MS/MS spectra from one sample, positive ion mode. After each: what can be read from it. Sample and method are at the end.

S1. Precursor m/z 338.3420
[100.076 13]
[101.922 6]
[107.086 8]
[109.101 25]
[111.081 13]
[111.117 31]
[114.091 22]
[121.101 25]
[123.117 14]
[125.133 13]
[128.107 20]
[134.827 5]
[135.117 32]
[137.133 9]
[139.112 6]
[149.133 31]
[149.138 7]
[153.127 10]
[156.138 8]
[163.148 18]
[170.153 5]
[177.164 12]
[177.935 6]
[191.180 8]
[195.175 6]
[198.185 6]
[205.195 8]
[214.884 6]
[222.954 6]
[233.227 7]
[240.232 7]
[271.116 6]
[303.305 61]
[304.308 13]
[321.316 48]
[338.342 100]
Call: Tentatively the lipid FA 22:1 amide (C22H43NO, [M+H]+). RT 538 s.
Peaks: 338.342 C22H44NO+ (precursor); 321.316 C22H41O+ (loss of NH3); 303.305 C22H39+ (loss of H2O + NH3); 240.232 C15H30NO+ (loss of C7H14); 198.185 C12H24NO+; 195.175 C13H23O+; 177.164 C13H21+; 170.153 C10H20NO+; 163.148 C12H19+; 156.138 C9H18NO+; 153.127 C10H17O+; 149.133 C11H17+; 139.112 C9H15O+; 137.133 C10H17+; 135.117 C10H15+; 128.107 C7H14NO+; 125.133 C9H17+; 123.117 C9H15+; 121.101 C9H13+; 114.091 C6H12NO+; 111.117 C8H15+; 111.081 C7H11O+; 109.101 C8H13+; 107.086 C8H11+; 100.076 C5H10NO+

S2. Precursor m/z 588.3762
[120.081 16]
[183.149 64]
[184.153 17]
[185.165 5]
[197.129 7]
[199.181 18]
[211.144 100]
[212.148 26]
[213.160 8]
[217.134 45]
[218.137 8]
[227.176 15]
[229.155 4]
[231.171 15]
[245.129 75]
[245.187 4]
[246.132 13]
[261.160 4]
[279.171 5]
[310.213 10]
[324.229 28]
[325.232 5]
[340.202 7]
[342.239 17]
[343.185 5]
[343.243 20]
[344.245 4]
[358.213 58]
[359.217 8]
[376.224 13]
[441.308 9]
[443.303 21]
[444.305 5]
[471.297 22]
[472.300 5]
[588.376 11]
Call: [M+H]+ of C31H49N5O6; a weak lead is CCC(C)C(NC(=O)C1CCCN1C(=O)C(N)Cc1ccccc1)C(=O)NC(CC(C)C)C(=O)NC(C(=O)O)C(C)C or something close to it. Class: Polypeptides. RT 234 s.
Possible structures for C31H49N5O6 [M+H]+ (probability): CCC(C)C(NC(=O)C(NC(=O)C1CCCN1C(=O)C(N)Cc1ccccc1)C(C)CC)C(=O)NC(C(=O)O)C(C)C, p=15%; CCC(C)C(NC(=O)C1CCCN1C(=O)C(N)Cc1ccccc1)C(=O)NC(CC(C)C)C(=O)NC(C(=O)O)C(C)C, p=4%; something else, p=81%
Peaks: 588.376 C31H50N5O6+ (precursor); 471.297 C26H39N4O4+; 443.303 C25H39N4O3+; 441.308 C22H41N4O5+; 376.224 C20H30N3O4+; 358.213 C20H28N3O3+; 342.239 C17H32N3O4+; 340.202 C20H26N3O2+; 324.229 C17H30N3O3+; 310.213 C16H28N3O3+; 279.171 C15H23N2O3+; 261.160 C15H21N2O2+; 245.187 C12H25N2O3+; 245.129 C14H17N2O2+; 231.171 C11H23N2O3+; 229.155 C11H21N2O3+; 227.176 C12H23N2O2+; 217.134 C13H17N2O+; 213.160 C11H21N2O2+; 211.144 C11H19N2O2+; 199.181 C11H23N2O+; 197.129 C10H17N2O2+; 185.165 C10H21N2O+; 183.149 C10H19N2O+

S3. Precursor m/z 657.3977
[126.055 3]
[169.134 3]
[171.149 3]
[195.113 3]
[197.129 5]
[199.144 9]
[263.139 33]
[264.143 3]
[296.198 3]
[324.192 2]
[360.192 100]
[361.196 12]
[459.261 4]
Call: Likely CC(C)C(N)C(=O)NC(C(=O)NC(C(=O)N1CCCC1C(=O)N1CCCC1C(=O)NC(Cc1ccccc1)C(=O)O)C(C)C)C(C)C or a close isomer (C34H52N6O7, [M+H]+). Class: Polypeptides. RT 227 s.
Possible structures for C34H52N6O7 [M+H]+ (probability): CC(C)C(N)C(=O)NC(C(=O)NC(C(=O)N1CCCC1C(=O)N1CCCC1C(=O)NC(Cc1ccccc1)C(=O)O)C(C)C)C(C)C, p=72%; something else, p=28%
Peaks: 360.192 C19H26N3O4+; 263.139 C14H19N2O3+; 199.144 C10H19N2O2+; 197.129 C10H17N2O2+

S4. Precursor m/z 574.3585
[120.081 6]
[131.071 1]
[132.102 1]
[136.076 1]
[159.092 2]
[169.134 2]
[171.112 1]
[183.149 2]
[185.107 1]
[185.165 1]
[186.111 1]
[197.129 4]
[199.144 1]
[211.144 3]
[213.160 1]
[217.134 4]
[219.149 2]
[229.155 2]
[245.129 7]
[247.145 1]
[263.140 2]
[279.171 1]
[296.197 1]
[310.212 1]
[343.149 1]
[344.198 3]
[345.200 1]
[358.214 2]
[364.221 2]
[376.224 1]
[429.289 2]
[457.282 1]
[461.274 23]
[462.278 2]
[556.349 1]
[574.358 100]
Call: Fragments with one fitting formula: 169.134 C9H17N2O+, 159.092 C10H11N2+, 136.076 C8H10NO+, 132.102 C6H14NO2+. No confident formula. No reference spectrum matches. RT 230 s.

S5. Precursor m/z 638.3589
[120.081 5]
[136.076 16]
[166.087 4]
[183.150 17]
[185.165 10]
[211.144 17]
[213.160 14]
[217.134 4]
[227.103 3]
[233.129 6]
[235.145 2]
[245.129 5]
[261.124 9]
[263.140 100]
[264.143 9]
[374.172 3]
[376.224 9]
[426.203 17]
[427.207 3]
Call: Likely formula C34H47N5O7 ([M+H]+, ion C34H48N5O7+). Class: Polypeptides. RT 226 s.
Peaks: 426.203 C23H28N3O5+; 376.224 C20H30N3O4+; 263.140 C14H19N2O3+; 261.124 C14H17N2O3+; 245.129 C14H17N2O2+; 233.129 C13H17N2O2+; 217.134 C13H17N2O+; 213.160 C11H21N2O2+; 211.144 C11H19N2O2+; 185.165 C10H21N2O+; 183.150 C10H19N2O+; 136.076 C8H10NO+

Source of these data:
Sample origin: Rhodococcus sp. OK270
Mass spectrometer: Q Exactive
Preparation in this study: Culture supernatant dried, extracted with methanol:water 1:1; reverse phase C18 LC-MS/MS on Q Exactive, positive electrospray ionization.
Strain: Rhodococcus sp. OK270
Material: culture supernatant
Extract: methanol-water (1:1)
Method: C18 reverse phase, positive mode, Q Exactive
Medium: R2A
Data set: Populus trees 153 microbial isolates
